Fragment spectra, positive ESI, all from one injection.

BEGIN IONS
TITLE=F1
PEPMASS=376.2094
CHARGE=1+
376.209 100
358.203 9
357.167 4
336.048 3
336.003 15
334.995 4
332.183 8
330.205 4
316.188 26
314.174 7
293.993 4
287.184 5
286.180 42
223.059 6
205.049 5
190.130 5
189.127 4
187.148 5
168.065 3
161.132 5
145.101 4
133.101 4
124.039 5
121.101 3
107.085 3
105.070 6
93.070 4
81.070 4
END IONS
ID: Neutral losses: C2H4O2 to 316.188. Fragments with one fitting formula: 168.065 C8H10NO3+, 161.132 C12H17+, 145.101 C11H13+, 133.101 C10H13+, 124.039 C6H6NO2+, 121.101 C9H13+, 107.085 C8H11+, 105.070 C8H9+, 93.070 C7H9+, 81.070 C6H9+. tR 5.2 min.

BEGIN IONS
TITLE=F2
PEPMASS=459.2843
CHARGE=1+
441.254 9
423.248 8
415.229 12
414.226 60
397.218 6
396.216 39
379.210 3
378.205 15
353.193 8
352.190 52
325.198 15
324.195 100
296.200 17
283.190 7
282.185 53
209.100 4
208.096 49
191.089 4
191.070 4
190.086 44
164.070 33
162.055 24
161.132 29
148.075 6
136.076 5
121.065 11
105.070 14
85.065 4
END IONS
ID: Tentative composition C26H39N2O5+. tR 5.2 min.
Assigned peaks: 414.226: C24H32NO5+ (C2H7N lost); 396.216: C24H30NO4+ (C2H9NO lost); 378.205: C24H28NO3+ (C2H11NO2 lost); 324.195: C21H26NO2+; 296.200: C20H26NO+; 282.185: C19H24NO+; 208.096: C11H14NO3+; 191.070: C11H11O3+; 190.086: C11H12NO2+; 164.070: C9H10NO2+; 162.055: C9H8NO2+; 161.132: C12H17+; 148.075: C9H10NO+; 136.076: C8H10NO+; 121.065: C8H9O+; 105.070: C8H9+

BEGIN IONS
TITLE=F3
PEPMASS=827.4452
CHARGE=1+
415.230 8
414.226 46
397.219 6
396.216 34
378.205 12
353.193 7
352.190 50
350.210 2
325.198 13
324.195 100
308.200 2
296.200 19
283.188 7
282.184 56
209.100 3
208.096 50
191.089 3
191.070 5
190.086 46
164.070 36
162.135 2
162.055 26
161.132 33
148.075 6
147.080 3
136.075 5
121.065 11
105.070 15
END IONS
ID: Tentative composition C48H63N2O10+. tR 5.2 min.
Assigned peaks: 414.226: C24H32NO5+; 396.216: C24H30NO4+; 378.205: C24H28NO3+; 352.190: C22H26NO3+; 324.195: C21H26NO2+; 296.200: C20H26NO+; 282.184: C19H24NO+; 208.096: C11H14NO3+; 191.070: C11H11O3+; 190.086: C11H12NO2+; 164.070: C9H10NO2+; 162.055: C9H8NO2+; 161.132: C12H17+; 148.075: C9H10NO+; 136.075: C8H10NO+; 121.065: C8H9O+; 105.070: C8H9+

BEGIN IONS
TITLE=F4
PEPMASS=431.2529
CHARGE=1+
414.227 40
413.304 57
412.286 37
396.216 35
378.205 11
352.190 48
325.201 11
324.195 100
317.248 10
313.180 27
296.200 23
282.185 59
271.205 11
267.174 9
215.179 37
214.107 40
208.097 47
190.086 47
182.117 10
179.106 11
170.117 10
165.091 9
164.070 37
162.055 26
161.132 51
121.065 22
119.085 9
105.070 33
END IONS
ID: C24H35N2O5+; most likely C24H31NO5 as [M+NH4]+. No structure assigned. tR 5.2 min.
Assigned peaks: 414.227: C24H32NO5+ (NH3 lost); 396.216: C24H30NO4+ (H2O + NH3 lost); 378.205: C24H28NO3+ (2 H2O + NH3 lost); 352.190: C22H26NO3+ (C2H9NO2 lost); 324.195: C21H26NO2+; 317.248: C21H33O2+; 313.180: C20H25O3+; 296.200: C20H26NO+; 282.185: C19H24NO+; 271.205: C19H27O+; 267.174: C19H23O+; 215.179: C16H23+; 214.107: C10H16NO4+; 208.097: C11H14NO3+; 190.086: C11H12NO2+; 182.117: C10H16NO2+; 179.106: C11H15O2+; 170.117: C9H16NO2+; 165.091: C10H13O2+; 164.070: C9H10NO2+; 162.055: C9H8NO2+; 161.132: C12H17+; 121.065: C8H9O+; 119.085: C9H11+; 105.070: C8H9+

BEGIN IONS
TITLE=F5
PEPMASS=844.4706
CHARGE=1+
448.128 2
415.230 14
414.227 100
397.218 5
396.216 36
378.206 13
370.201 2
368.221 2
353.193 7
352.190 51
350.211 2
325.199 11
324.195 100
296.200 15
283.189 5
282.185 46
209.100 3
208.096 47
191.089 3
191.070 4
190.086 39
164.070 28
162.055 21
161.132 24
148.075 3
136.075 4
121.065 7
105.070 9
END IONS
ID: Tentative composition C48H66N3O10+. This ion alone may not settle the call. tR 5.2 min.
Assigned peaks: 414.227: C24H32NO5+; 396.216: C24H30NO4+; 378.206: C24H28NO3+; 352.190: C22H26NO3+; 324.195: C21H26NO2+; 296.200: C20H26NO+; 282.185: C19H24NO+; 208.096: C11H14NO3+; 190.086: C11H12NO2+; 164.070: C9H10NO2+; 162.055: C9H8NO2+; 161.132: C12H17+; 136.075: C8H10NO+; 121.065: C8H9O+; 105.070: C8H9+

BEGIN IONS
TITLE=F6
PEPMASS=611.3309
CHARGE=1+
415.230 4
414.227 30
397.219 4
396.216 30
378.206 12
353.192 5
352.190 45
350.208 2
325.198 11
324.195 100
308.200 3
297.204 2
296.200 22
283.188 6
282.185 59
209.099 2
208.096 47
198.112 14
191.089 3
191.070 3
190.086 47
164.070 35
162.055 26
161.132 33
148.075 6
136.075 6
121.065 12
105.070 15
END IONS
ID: Fragments with one fitting formula: 161.132 C12H17+, 136.075 C8H10NO+, 121.065 C8H9O+, 105.070 C8H9+. Ranked ion formulas (unconfirmed): C34H47N2O8+ (94% of fragment height). tR 5.2 min.

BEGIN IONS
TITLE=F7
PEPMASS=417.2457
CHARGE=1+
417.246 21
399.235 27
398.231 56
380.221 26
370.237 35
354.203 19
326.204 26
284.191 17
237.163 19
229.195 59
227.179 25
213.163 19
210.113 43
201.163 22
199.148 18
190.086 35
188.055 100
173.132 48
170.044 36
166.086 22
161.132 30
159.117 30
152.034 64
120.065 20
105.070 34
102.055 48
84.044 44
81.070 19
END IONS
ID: Fragments with one fitting formula: 173.132 C13H17+, 170.044 C7H8NO4+, 166.086 C9H12NO2+, 161.132 C12H17+, 159.117 C12H15+, 120.065 C4H10NO3+, 105.070 C8H9+, 102.055 C4H8NO2+, 84.044 C4H6NO+, 81.070 C6H9+. Commonly read as 84.044 (glutamate or glutamine fragment), though other structures fit. tR 5.2 min.

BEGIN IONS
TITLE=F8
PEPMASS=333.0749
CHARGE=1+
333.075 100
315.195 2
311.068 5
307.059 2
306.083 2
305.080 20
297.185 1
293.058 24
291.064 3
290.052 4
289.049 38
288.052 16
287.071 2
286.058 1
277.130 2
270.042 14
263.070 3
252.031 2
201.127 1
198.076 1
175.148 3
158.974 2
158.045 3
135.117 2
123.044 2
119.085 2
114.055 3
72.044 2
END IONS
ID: C20H13O5+; most likely C20H12O5 as [M+H]+. No structure assigned. tR 5.2 min.

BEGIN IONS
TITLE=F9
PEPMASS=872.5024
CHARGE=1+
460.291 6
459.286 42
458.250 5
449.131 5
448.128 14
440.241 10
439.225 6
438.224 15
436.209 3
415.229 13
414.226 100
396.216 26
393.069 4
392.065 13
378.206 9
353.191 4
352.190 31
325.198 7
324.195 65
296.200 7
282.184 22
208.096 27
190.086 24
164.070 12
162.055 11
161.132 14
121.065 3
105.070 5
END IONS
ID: Tentative composition C50H70N3O10+. This ion alone may not settle the call. tR 5.2 min.
Assigned peaks: 459.286: C26H39N2O5+; 448.128: C27H18N3O4+; 440.241: C26H34NO5+; 438.224: C23H34O8+•; 414.226: C24H32NO5+; 396.216: C24H30NO4+; 378.206: C24H28NO3+; 352.190: C22H26NO3+; 324.195: C21H26NO2+; 296.200: C20H26NO+; 282.184: C19H24NO+; 208.096: C11H14NO3+; 190.086: C11H12NO2+; 164.070: C9H10NO2+; 162.055: C9H8NO2+; 161.132: C12H17+; 105.070: C8H9+

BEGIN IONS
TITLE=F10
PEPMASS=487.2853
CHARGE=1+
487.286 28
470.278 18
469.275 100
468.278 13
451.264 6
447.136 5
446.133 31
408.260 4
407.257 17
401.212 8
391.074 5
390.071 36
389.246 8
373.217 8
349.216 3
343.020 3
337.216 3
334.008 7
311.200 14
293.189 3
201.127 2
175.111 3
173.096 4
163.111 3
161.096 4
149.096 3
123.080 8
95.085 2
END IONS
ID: Neutral losses: H2O to 469.275. Fragments with one fitting formula: 123.080 C8H11O+. tR 5.3 min.

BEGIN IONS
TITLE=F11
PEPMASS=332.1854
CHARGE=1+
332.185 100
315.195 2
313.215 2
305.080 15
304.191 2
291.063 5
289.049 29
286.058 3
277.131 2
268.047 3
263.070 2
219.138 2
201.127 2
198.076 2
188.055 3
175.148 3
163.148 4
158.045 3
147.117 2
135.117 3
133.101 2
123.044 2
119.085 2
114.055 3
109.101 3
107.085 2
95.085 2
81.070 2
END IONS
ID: Tentative composition C19H26NO4+. tR 5.3 min.

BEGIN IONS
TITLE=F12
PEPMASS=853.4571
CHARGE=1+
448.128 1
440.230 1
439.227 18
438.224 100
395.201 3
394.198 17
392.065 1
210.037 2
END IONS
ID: Tentative composition C48H66N2NaO10+. This ion alone may not settle the call. tR 5.3 min.
Assigned peaks: 438.224: C24H33NNaO5+; 394.198: C22H29NNaO4+

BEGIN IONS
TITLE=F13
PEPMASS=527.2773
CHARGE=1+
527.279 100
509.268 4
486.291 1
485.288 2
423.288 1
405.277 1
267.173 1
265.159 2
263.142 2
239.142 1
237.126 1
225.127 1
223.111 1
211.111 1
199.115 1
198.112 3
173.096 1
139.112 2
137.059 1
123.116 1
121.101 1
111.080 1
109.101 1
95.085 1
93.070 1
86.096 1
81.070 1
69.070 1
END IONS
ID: Neutral losses: H2O to 509.268. Fragments with one fitting formula: 139.112 C9H15O+, 123.116 C9H15+, 121.101 C9H13+, 111.080 C7H11O+, 109.101 C8H13+, 95.085 C7H11+, 93.070 C7H9+, 86.096 C5H12N+, 81.070 C6H9+, 69.070 C5H9+. Commonly read as 86.096 (leucine or isoleucine immonium), though other structures fit. Ranked ion formulas (unconfirmed): C26H43N2O7S+ (90% of fragment height). tR 5.3 min.

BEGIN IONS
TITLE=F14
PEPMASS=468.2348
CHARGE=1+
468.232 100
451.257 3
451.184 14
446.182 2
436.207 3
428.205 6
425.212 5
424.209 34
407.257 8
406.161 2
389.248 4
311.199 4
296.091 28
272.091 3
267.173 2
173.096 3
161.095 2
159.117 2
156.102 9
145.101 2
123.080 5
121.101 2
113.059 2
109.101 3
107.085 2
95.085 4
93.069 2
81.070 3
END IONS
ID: Tentative composition C25H35NNaO6+. tR 5.3 min.

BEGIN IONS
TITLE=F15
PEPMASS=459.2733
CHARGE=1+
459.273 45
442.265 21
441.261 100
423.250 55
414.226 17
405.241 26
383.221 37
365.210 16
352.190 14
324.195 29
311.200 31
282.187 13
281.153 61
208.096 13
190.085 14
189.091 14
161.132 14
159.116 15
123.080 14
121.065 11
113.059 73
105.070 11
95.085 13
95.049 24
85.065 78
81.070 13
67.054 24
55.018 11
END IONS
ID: C27H39O6+; most likely C27H38O6 as [M+H]+. No structure assigned. tR 5.3 min.
Assigned peaks: 459.273: C27H39O6+ precursor; 405.241: C27H33O3+ (3 H2O lost); 383.221: C24H31O4+ (C3H8O2 lost); 365.210: C24H29O3+ (C3H10O3 lost); 311.200: C21H27O2+; 281.153: C19H21O2+; 189.091: C12H13O2+; 161.132: C12H17+; 159.116: C12H15+; 123.080: C8H11O+; 121.065: C8H9O+; 113.059: C6H9O2+; 105.070: C8H9+; 95.085: C7H11+; 95.049: C6H7O+; 85.065: C5H9O+; 81.070: C6H9+; 67.054: C5H7+; 55.018: C3H3O+

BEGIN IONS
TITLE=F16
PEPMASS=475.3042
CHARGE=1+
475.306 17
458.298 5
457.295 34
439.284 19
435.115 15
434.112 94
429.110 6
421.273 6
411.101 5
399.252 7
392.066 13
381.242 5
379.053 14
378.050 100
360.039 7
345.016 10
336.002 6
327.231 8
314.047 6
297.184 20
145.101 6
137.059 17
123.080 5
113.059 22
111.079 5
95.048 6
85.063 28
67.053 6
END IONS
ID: Ion formula C28H43O6+; adduct and structure open. A better scan would help confirm this. Some main peaks are unassigned, so the spectrum may be mixed. tR 5.3 min.

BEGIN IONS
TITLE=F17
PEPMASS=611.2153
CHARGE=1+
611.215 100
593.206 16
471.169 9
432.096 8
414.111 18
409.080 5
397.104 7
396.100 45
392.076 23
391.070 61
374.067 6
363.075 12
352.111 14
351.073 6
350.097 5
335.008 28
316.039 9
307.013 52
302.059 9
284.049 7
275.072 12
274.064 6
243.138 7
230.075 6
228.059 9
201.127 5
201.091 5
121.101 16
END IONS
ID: Neutral losses: H2O to 593.206. Fragments with one fitting formula: 121.101 C9H13+. Ranked ion formulas (unconfirmed): C30H35N4O8S+ (97% of fragment height). tR 5.3 min.

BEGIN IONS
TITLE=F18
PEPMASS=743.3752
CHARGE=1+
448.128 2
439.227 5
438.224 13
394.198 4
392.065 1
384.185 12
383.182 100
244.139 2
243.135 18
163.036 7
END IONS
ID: Tentative composition C42H56NaO10+. Class: Naphthopyrans. tR 5.3 min.
Assigned peaks: 438.224: C23H34O8+•; 383.182: C21H28NaO5+; 243.135: C14H20NaO2+; 163.036: C7H8NaO3+

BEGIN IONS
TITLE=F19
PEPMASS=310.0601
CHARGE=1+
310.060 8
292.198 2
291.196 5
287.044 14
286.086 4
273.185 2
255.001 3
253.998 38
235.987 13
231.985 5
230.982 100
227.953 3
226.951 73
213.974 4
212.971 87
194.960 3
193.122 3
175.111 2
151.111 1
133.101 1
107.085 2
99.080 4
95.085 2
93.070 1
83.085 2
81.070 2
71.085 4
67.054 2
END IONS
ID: Reads as inorganic or metal-containing ion. tR 5.4 min.

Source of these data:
Organism: Alternaria
Instrument: Q Exactive
Preparation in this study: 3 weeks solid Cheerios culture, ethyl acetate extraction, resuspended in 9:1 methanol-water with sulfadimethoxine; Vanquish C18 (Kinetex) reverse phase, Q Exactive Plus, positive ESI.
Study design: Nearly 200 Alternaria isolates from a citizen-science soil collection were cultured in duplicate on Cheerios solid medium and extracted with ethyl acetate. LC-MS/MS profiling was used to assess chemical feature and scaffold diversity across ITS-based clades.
Extract: ethyl acetate
Method: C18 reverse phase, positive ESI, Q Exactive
Material: fungal culture extract
Time: 3 weeks
Dataset: Chemical and Genetic Fungal Diversity
MassIVE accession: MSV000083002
